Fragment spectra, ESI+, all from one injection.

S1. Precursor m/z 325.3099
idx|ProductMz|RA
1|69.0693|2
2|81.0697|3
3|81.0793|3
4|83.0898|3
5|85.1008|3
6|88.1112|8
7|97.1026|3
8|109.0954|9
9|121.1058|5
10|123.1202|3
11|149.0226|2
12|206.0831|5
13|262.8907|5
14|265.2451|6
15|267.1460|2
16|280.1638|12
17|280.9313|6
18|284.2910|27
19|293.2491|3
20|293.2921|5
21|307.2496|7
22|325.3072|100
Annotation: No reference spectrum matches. No formula scored well. By mass alone: 88.1112 C5H14N+, 85.1008 C6H13+, 81.0697 C6H9+, 69.0693 C5H9+. Observed at 3.5 min.

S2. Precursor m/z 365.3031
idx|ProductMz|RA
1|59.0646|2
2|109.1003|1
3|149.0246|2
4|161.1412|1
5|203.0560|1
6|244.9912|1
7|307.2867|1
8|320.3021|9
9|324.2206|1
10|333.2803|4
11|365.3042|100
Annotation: Ion formula probably C21H42NaO3+. This ion alone may not settle the call. Observed at 3.5 min.

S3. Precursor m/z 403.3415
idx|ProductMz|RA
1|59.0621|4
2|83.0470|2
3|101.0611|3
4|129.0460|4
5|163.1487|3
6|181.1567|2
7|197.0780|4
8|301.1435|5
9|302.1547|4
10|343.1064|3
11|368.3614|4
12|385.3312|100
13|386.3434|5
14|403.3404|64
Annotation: Ion C23H47O5+, likely [M+H]+ of C23H46O5; structure open. This scan alone may not settle the call. Confidence 0.88. Observed at 3.5 min.
Peak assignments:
  403.3404 C23H47O5+ precursor
  385.3312 C23H45O4+ loss of H2O
Ranked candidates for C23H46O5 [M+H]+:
  [3-hydroxy-2,2-bis(hydroxymethyl)propyl] octadecanoate, CCCCCCCCCCCCCCCCCC(=O)OCC(CO)(CO)CO, p=17%
  [2-hydroxy-3-(2-hydroxyethoxy)propyl] octadecanoate, CCCCCCCCCCCCCCCCCC(=O)OCC(O)COCCO, p=4%
  CC(C)CCCCCCCCCCCCCCC(=O)OCC(CO)(CO)CO, p=4%
  none of these, p=75%

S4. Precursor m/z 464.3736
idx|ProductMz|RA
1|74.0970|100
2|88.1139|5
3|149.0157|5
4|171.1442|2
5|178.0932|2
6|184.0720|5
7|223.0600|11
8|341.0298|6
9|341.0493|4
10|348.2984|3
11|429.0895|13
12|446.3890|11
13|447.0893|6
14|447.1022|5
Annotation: Ion formula probably C28H50NO4+. This scan alone may not settle the call. Confidence 0.69. Observed at 3.5 min.
Peak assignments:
  74.0970 C4H12N+

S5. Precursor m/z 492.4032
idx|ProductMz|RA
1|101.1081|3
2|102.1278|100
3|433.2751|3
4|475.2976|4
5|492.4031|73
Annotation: Ion formula probably C30H54NO4+. Confidence 0.81. Observed at 3.5 min.

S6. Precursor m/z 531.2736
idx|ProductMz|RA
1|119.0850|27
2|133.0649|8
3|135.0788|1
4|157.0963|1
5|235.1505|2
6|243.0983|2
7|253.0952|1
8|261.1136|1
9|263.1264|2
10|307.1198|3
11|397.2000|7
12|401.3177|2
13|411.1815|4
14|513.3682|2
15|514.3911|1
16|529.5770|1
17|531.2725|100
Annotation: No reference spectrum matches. Tentative formulas, best first: C25H43N2O8S+ 0.14. By mass alone: 119.0850 C9H11+. Observed at 3.5 min.

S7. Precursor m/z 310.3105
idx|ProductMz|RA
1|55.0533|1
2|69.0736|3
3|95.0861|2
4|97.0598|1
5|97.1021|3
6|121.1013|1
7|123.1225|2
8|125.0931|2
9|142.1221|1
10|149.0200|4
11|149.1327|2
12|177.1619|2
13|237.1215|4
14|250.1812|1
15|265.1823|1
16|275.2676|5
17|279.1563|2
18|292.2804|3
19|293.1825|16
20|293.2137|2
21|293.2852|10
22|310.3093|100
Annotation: Ion formula probably C20H40NO+. Observed at 3.6 min.

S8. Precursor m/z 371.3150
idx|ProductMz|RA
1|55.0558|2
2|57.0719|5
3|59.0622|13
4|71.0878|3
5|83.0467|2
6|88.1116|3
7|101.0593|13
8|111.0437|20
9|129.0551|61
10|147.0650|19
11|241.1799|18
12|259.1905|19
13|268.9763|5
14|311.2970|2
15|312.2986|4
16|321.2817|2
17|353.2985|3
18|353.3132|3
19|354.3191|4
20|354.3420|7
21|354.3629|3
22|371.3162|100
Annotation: [M+H]+ of C22H42O4; best candidate, uncertain: Di(2-ethylhexyl) adipate, CCCCC(CC)COC(=O)CCCCC(=O)OCC(CC)CCCC. Likely class: Fatty Acyls. Confidence 0.56. Observed at 3.6 min.
Peak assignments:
  371.3162 C22H43O4+ precursor
  259.1905 C14H27O4+
  241.1799 C14H25O3+
  147.0650 C6H11O4+
  129.0551 C6H9O3+
  111.0437 C6H7O2+
  101.0593 C5H9O2+
Ranked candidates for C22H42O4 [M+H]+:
  Di(2-ethylhexyl) adipate, CCCCC(CC)COC(=O)CCCCC(=O)OCC(CC)CCCC, p=56%
  Dioctyl adipate, CCCCCCCCOC(=O)CCCCC(=O)OCCCCCCCC, p=12%
  bis(6-methylheptyl) hexanedioate, CC(C)CCCCCOC(=O)CCCCC(=O)OCCCCCC(C)C, p=4%
  none of these, p=28%

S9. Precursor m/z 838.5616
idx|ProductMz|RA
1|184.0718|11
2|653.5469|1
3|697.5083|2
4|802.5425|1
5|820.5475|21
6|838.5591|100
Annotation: Likely the lipid PC 38:6;O2 (C46H80NO10P, [M+H]+). Confidence 0.82. Observed at 3.6 min.
Peak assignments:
  838.5591 C46H81NO10P+ precursor
  820.5475 C46H79NO9P+ loss of H2O

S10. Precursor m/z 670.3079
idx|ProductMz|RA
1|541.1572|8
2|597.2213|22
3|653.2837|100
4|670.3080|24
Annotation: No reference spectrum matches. Tentative formulas, best first: C32H48NO14+ 0.78. Top candidate: [M+NH4]+ of C32H44O14. If C32H48NO14+: fragments: 653.2837 C32H45O14+, 597.2213 C28H37O14+, 541.1572 C24H29O14+. Observed at 3.7 min.

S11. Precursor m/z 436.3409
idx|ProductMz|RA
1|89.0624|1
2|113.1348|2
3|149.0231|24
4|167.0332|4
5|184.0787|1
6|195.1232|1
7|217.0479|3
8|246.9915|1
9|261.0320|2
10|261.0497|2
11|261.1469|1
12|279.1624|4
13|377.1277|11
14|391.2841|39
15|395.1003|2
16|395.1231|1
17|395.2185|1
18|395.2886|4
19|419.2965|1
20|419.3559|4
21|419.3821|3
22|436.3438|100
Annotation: Ion C26H46NO4+, likely [M+NH4]+ of C26H42O4; structure open. Likely class: Benzene and substituted derivatives. This scan alone may not settle the call. Confidence 0.79. Observed at 3.8 min.
Peak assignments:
  436.3438 C26H46NO4+ precursor
  391.2841 C24H39O4+ loss of C2H7N
  167.0332 C8H7O4+
  149.0231 C8H5O3+

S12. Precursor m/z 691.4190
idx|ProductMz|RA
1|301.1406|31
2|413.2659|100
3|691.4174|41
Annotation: Ion formula probably C40H60NaO8+. This scan alone may not settle the call. Confidence 0.86. Observed at 3.8 min.
Peak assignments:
  691.4174 C40H60NaO8+ precursor
  413.2659 C24H38NaO4+
  301.1406 C16H22NaO4+

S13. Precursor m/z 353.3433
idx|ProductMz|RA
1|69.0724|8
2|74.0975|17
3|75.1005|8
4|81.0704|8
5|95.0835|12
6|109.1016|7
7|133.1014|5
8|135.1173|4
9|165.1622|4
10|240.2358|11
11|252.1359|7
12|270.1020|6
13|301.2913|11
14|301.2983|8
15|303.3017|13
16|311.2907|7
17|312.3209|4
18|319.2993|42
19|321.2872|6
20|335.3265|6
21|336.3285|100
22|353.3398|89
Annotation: Ion formula probably C23H45O2+. The call may need more than this one scan. Observed at 3.9 min.

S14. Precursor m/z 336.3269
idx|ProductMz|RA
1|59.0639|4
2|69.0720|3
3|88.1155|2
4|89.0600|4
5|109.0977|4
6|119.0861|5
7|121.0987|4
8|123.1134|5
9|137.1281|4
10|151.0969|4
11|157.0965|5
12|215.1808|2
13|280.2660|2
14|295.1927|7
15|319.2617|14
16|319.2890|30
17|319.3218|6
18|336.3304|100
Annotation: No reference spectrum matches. No formula scored well. By mass alone: 119.0861 C9H11+, 89.0600 C4H9O2+. Observed at 3.9 min.

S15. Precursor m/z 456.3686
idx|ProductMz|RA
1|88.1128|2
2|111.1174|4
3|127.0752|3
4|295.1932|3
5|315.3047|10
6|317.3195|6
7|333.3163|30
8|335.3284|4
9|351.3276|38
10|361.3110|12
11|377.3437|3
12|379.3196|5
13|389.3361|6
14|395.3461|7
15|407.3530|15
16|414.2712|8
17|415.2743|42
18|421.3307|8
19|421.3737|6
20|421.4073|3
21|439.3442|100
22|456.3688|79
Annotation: Ion C26H50NO5+, likely [M+NH4]+ of C26H46O5; structure open. Confidence 0.89. Observed at 4.0 min.
Peak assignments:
  456.3688 C26H50NO5+ precursor
  439.3442 C26H47O5+ loss of NH3
  421.3307 C26H45O4+ loss of H2O + NH3
  379.3196 C24H43O3+ loss of C2H7NO2
  361.3110 C24H41O2+ loss of C2H9NO3
  351.3276 C23H43O2+
  333.3163 C23H41O+
  317.3195 C23H41+
  315.3047 C23H39+
Ranked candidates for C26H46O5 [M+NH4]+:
  CCCCCCCCCCCCCCCCCC=C1CC(CO)(COC(C)=O)OC1=O, p=23%
  none of these, p=77%

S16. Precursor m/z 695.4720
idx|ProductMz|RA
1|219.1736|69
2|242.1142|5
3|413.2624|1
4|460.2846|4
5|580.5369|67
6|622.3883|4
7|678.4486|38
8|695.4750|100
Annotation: Ion formula probably C40H63N4O6+. Confidence 0.67. Observed at 4.0 min.
Peak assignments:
  695.4750 C40H63N4O6+ precursor
  678.4486 C40H60N3O6+ loss of NH3
  622.3883 C36H52N3O6+ loss of C4H11N
  460.2846 C30H38NO3+
  242.1142 C10H16N3O4+
  219.1736 C15H23O+

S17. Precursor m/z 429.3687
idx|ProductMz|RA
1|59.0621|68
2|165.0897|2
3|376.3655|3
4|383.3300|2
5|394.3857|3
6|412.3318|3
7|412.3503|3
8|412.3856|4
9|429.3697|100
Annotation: Ion formula C24H49N2O4+; adduct and structure open. This ion alone may not settle the call. Observed at 4.2 min.

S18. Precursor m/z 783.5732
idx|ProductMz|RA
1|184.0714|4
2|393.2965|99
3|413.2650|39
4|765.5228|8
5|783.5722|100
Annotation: Ion C46H80NaO8+, likely [M+Na]+ of C46H80O8; structure open. Confidence 0.83. Observed at 4.2 min.
Peak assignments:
  783.5722 C46H80NaO8+ precursor
  413.2650 C24H38NaO4+
  393.2965 C22H42NaO4+

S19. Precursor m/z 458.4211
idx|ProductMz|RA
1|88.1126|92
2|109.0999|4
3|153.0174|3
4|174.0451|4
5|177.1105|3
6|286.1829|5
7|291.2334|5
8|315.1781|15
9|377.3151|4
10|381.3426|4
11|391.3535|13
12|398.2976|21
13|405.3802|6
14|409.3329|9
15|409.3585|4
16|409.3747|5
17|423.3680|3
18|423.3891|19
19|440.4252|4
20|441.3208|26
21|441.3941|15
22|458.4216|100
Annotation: Ion formula probably C27H56NO4+. Confidence 0.60. Observed at 4.2 min.
Peak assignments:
  458.4216 C27H56NO4+ precursor
  441.3941 C27H53O4+ loss of NH3
  88.1126 C5H14N+
Ranked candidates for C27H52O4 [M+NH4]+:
  heptacosanedioic acid, O=C(O)CCCCCCCCCCCCCCCCCCCCCCCCCC(=O)O, p=7%
  none of these, p=93%

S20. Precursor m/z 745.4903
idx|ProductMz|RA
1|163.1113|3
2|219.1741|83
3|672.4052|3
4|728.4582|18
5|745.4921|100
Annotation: [M+NH4]+ of C44H61N3O6; best candidate, uncertain: CC(C)(C)c1cc(Cn2c(=O)n(Cc3cc(C(C)(C)C)c(O)c(C(C)(C)C)c3)c(=O)n(Cc3cc(C(C)(C)C)c(O)c(C(C)(C)C)c3)c2=O)ccc1O. Confidence 0.67. Observed at 4.2 min.
Peak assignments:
  745.4921 C44H65N4O6+ precursor
  219.1741 C15H23O+
Ranked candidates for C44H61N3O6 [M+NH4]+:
  CC(C)(C)c1cc(Cn2c(=O)n(Cc3cc(C(C)(C)C)c(O)c(C(C)(C)C)c3)c(=O)n(Cc3cc(C(C)(C)C)c(O)c(C(C)(C)C)c3)c2=O)ccc1O, p=67%
  none of these, p=33%

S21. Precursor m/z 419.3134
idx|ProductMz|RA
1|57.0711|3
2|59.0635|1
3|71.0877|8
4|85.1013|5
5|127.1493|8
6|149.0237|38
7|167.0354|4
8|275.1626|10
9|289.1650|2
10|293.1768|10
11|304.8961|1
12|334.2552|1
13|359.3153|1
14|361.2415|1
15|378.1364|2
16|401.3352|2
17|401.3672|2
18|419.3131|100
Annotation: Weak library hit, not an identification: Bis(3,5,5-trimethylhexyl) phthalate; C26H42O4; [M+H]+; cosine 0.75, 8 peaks. No formula scored well. By mass alone: 85.1013 C6H13+. Observed at 4.3 min.

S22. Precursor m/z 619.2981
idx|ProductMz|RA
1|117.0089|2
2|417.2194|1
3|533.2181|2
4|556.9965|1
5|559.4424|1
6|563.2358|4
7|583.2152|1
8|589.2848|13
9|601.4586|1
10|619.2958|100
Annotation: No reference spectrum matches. No formula scored well. Neutral losses: CH2O to 589.2848, C4H8 to 563.2358. Observed at 4.3 min.

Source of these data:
Species: Mus musculus
Genotype: wild type
Material: tibialis anterior skeletal muscle
Method: positive mode
Title: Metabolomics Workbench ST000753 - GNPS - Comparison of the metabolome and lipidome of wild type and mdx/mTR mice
